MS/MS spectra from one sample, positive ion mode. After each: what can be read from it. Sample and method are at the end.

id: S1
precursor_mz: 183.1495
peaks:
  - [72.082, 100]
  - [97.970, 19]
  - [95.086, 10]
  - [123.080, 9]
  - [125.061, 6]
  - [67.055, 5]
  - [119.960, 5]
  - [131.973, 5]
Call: Composition C10H19N2O+; not identified further. A better scan would help confirm this. Eluted at 3.2 min.

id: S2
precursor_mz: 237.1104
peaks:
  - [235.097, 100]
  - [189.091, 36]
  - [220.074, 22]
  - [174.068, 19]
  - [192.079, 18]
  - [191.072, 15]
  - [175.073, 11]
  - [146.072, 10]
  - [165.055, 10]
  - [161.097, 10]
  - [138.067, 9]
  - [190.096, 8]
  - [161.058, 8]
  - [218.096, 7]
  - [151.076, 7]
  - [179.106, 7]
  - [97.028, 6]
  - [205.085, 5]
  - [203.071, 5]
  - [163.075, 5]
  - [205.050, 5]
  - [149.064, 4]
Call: Ion formula probably C11H18NaO4+. The call may need more than this one scan. Much of the strong signal is not assigned to this ion. Eluted at 3.4 min.

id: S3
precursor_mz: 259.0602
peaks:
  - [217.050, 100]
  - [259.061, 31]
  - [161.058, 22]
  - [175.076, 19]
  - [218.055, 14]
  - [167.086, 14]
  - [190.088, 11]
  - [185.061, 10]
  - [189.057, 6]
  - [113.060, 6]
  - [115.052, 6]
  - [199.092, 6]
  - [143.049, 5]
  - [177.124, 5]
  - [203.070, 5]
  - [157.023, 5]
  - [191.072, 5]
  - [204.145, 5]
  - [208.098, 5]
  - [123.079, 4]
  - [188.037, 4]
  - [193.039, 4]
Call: Precursor loses C2H2O to 217.050, C2H2O3 to 185.061. Ranked ion formulas (unconfirmed): C14H11O5+ (45% of fragment height). If right, neutral C14H10O5, [M+H]+. Assuming C14H11O5+: main product ions: 217.050 C12H9O4+, 203.070 C12H11O3+, 185.061 C12H9O2+, 175.076 C11H11O2+, 143.049 C10H7O+. Eluted at 3.4 min.

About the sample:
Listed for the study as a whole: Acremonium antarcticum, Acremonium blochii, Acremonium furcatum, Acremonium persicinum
Mass spectrometer: impact HD
Preparation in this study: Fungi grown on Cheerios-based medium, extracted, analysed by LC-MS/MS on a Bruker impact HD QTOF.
Medium: Cheerios-based medium
Method: LC-MS/MS, Bruker impact HD
Title: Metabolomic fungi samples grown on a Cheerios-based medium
Keywords: Metabolomic, fungi, Microbes, Cheerios
Repository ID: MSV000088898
